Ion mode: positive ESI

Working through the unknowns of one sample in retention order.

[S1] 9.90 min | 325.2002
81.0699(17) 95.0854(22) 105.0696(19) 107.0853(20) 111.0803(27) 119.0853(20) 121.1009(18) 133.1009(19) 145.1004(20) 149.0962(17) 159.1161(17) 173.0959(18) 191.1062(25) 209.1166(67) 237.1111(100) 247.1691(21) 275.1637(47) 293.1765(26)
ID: Small ions: 159.1161 C12H15+, 149.0962 C10H13O+, 121.1009 C9H13+, 119.0853 C9H11+, 111.0803 C7H11O+, 107.0853 C8H11+, 105.0696 C8H9+, 95.0854 C7H11+, 81.0699 C6H9+. No formula scored well. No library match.

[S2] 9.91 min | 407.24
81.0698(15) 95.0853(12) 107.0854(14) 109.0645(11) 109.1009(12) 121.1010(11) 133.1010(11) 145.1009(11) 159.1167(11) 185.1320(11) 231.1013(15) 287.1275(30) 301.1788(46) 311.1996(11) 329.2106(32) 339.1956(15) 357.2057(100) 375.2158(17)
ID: Small ions: 159.1167 C12H15+, 121.1010 C9H13+, 109.1009 C8H13+, 109.0645 C7H9O+, 107.0854 C8H11+, 95.0853 C7H11+, 81.0698 C6H9+. No formula scored well. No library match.

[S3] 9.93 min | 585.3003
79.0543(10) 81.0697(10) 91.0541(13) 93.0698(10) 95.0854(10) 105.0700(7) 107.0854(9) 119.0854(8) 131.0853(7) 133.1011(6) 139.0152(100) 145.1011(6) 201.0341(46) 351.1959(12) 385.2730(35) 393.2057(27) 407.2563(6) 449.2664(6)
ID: Small ions: 131.0853 C10H11+, 119.0854 C9H11+, 107.0854 C8H11+, 105.0700 C8H9+, 95.0854 C7H11+, 93.0698 C7H9+, 91.0541 C7H7+, 81.0697 C6H9+, 79.0543 C6H7+. No formula scored well. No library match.

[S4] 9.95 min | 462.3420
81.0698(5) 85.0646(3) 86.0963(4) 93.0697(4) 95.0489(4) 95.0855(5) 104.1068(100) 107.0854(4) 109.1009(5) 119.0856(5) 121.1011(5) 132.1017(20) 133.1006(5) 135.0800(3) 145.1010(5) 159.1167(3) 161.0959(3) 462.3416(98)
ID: Small ions: 132.1017 C6H14NO2+, 104.1068 C5H14NO+. No formula scored well. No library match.

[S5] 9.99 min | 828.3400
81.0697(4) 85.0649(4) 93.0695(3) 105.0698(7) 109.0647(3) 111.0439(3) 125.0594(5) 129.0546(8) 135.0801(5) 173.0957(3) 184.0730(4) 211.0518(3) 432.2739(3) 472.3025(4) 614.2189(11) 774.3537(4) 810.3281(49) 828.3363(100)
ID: Small ions: 135.0801 C9H11O+, 129.0546 C6H9O3+, 125.0594 C7H9O2+, 111.0439 C6H7O2+, 109.0647 C7H9O+, 105.0698 C8H9+, 93.0695 C7H9+, 85.0649 C5H9O+, 81.0697 C6H9+. No formula scored well. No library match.

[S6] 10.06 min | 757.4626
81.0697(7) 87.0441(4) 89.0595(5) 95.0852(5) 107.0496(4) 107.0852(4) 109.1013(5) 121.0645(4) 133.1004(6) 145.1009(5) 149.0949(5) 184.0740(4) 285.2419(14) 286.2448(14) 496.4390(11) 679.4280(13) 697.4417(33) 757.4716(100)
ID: Small ions: 121.0645 C8H9O+, 109.1013 C8H13+, 107.0852 C8H11+, 107.0496 C7H7O+, 95.0852 C7H11+, 89.0595 C4H9O2+, 87.0441 C4H7O2+, 81.0697 C6H9+. No formula scored well. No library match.

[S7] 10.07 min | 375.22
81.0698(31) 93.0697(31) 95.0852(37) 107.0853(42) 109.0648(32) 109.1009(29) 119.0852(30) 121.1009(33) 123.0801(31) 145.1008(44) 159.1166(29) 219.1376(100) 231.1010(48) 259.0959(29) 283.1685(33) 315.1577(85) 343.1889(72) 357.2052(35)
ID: Small ions: 159.1166 C12H15+, 123.0801 C8H11O+, 121.1009 C9H13+, 119.0852 C9H11+, 109.1009 C8H13+, 109.0648 C7H9O+, 107.0853 C8H11+, 95.0852 C7H11+, 93.0697 C7H9+, 81.0698 C6H9+. No formula scored well. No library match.

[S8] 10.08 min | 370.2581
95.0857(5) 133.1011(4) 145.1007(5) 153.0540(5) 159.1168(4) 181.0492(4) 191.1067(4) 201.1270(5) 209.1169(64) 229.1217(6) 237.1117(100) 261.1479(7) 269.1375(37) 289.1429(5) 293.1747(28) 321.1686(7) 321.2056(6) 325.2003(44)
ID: No formula scored well. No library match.

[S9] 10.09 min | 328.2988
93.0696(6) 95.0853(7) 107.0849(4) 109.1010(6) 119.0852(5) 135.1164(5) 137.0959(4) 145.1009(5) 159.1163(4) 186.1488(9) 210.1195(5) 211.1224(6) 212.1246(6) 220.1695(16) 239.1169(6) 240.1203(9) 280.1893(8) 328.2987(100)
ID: Small ions: 159.1163 C12H15+, 135.1164 C10H15+, 119.0852 C9H11+, 109.1010 C8H13+, 107.0849 C8H11+, 95.0853 C7H11+, 93.0696 C7H9+. No formula scored well. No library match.

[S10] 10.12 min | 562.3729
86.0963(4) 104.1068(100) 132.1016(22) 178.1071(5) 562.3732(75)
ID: Small ions: 132.1016 C6H14NO2+, 104.1068 C5H14NO+. No formula scored well. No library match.

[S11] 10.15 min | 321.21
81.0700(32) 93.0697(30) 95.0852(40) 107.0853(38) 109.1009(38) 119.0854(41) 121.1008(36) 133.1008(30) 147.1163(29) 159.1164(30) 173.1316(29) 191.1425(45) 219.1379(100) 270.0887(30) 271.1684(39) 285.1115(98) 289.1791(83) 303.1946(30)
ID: Likely calcium adduct ion: CaC18H33O2+. (p = 0.53)

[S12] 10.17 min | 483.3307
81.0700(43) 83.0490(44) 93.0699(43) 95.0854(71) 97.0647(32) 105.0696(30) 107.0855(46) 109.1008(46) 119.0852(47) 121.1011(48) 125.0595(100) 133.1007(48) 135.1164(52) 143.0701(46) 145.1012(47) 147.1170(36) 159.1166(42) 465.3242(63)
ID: Small ions: 159.1166 C12H15+, 147.1170 C11H15+, 143.0701 C7H11O3+, 135.1164 C10H15+, 125.0595 C7H9O2+, 121.1011 C9H13+, 119.0852 C9H11+, 109.1008 C8H13+, 107.0855 C8H11+, 105.0696 C8H9+, 97.0647 C6H9O+, 95.0854 C7H11+, 93.0699 C7H9+, 83.0490 C5H7O+, 81.0700 C6H9+. No formula scored well. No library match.

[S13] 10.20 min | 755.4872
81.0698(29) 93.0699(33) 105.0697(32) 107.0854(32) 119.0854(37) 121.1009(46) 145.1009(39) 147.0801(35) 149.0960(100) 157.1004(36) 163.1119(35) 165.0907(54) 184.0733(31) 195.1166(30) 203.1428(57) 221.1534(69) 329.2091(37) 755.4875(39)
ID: Small ions: 163.1119 C11H15O+, 157.1004 C12H13+, 149.0960 C10H13O+, 121.1009 C9H13+, 119.0854 C9H11+, 107.0854 C8H11+, 105.0697 C8H9+, 93.0699 C7H9+, 81.0698 C6H9+. No formula scored well. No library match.

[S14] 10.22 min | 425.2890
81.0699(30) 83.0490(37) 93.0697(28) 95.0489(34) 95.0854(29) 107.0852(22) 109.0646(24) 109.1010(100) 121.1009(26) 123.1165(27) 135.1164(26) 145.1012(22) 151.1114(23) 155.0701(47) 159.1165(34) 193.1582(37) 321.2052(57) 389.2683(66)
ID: Small ions: 159.1165 C12H15+, 155.0701 C8H11O3+, 151.1114 C10H15O+, 135.1164 C10H15+, 123.1165 C9H15+, 121.1009 C9H13+, 109.1010 C8H13+, 109.0646 C7H9O+, 107.0852 C8H11+, 95.0854 C7H11+, 95.0489 C6H7O+, 93.0697 C7H9+, 83.0490 C5H7O+, 81.0699 C6H9+. No formula scored well. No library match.

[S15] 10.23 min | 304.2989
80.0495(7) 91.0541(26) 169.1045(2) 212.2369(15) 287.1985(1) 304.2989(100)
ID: Small ions: 91.0541 C7H7+, 80.0495 C5H6N+. No formula scored well. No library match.

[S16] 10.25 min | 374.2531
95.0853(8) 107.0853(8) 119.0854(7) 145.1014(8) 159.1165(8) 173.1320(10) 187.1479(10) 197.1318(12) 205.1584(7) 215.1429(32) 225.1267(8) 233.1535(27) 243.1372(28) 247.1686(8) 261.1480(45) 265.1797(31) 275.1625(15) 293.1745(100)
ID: Small ions: 173.1320 C13H17+, 159.1165 C12H15+, 119.0854 C9H11+, 107.0853 C8H11+, 95.0853 C7H11+. No formula scored well. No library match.

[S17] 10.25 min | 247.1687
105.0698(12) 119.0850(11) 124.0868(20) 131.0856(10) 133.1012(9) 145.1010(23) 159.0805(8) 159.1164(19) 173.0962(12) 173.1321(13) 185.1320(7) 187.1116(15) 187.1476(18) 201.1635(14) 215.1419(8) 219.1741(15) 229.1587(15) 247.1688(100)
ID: Possibly a dimer of the ion at 124.0868. Small ions: 173.1321 C13H17+, 159.1164 C12H15+, 131.0856 C10H11+, 119.0850 C9H11+, 105.0698 C8H9+. No formula scored well. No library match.

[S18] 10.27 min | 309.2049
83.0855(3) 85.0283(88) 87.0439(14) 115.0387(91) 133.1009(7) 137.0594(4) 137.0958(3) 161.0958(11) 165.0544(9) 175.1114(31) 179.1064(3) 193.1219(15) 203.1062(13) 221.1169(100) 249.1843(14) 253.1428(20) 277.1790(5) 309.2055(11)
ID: Small ions: 115.0387 C5H7O3+, 87.0439 C4H7O2+, 85.0283 C4H5O2+. No formula scored well. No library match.

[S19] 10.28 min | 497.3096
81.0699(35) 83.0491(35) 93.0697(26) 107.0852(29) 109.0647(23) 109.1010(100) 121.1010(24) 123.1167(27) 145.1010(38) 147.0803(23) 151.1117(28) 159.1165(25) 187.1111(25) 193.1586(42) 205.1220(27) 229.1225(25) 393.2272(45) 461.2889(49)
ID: Small ions: 159.1165 C12H15+, 151.1117 C10H15O+, 123.1167 C9H15+, 121.1010 C9H13+, 109.1010 C8H13+, 109.0647 C7H9O+, 107.0852 C8H11+, 93.0697 C7H9+, 83.0491 C5H7O+, 81.0699 C6H9+. No formula scored well. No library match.

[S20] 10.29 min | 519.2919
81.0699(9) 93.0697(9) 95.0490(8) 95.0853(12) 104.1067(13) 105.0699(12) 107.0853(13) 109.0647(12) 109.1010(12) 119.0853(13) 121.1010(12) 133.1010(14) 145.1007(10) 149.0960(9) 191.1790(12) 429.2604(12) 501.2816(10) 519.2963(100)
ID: Small ions: 149.0960 C10H13O+, 121.1010 C9H13+, 119.0853 C9H11+, 109.1010 C8H13+, 109.0647 C7H9O+, 107.0853 C8H11+, 105.0699 C8H9+, 104.1067 C5H14NO+, 95.0853 C7H11+, 95.0490 C6H7O+, 93.0697 C7H9+, 81.0699 C6H9+. No formula scored well. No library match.

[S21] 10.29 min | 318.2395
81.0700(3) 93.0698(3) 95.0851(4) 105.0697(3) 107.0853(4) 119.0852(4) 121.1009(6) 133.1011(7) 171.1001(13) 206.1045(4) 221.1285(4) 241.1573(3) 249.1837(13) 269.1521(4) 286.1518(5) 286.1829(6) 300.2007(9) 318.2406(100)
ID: Small ions: 121.1009 C9H13+, 107.0853 C8H11+, 105.0697 C8H9+, 95.0851 C7H11+, 93.0698 C7H9+, 81.0700 C6H9+. No formula scored well. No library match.

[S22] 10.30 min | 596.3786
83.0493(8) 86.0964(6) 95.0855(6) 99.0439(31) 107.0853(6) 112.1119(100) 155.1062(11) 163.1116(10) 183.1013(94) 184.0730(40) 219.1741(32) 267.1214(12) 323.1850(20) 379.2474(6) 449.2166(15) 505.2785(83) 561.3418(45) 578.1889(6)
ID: Small ions: 163.1116 C11H15O+, 112.1119 C7H14N+, 107.0853 C8H11+, 99.0439 C5H7O2+, 95.0855 C7H11+, 86.0964 C5H12N+, 83.0493 C5H7O+. No formula scored well. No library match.

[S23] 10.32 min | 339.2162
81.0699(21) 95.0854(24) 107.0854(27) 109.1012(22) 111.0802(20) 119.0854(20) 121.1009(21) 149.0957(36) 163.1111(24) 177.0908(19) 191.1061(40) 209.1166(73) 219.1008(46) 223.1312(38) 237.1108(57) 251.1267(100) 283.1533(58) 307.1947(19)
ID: Small ions: 149.0957 C10H13O+, 121.1009 C9H13+, 119.0854 C9H11+, 111.0802 C7H11O+, 109.1012 C8H13+, 107.0854 C8H11+, 95.0854 C7H11+, 81.0699 C6H9+. No formula scored well. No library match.

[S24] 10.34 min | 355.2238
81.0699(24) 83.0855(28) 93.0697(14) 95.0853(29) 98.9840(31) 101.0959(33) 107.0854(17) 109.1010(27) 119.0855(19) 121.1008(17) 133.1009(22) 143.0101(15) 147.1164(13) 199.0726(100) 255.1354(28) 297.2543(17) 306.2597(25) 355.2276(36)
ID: Small ions: 147.1164 C11H15+, 121.1008 C9H13+, 119.0855 C9H11+, 109.1010 C8H13+, 107.0854 C8H11+, 101.0959 C6H13O+, 95.0853 C7H11+, 93.0697 C7H9+, 83.0855 C6H11+, 81.0699 C6H9+. No formula scored well. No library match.

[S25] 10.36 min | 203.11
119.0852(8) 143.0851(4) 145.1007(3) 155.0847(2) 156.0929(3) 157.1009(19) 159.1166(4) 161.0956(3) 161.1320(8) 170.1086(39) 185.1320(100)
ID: No formula scored well. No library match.
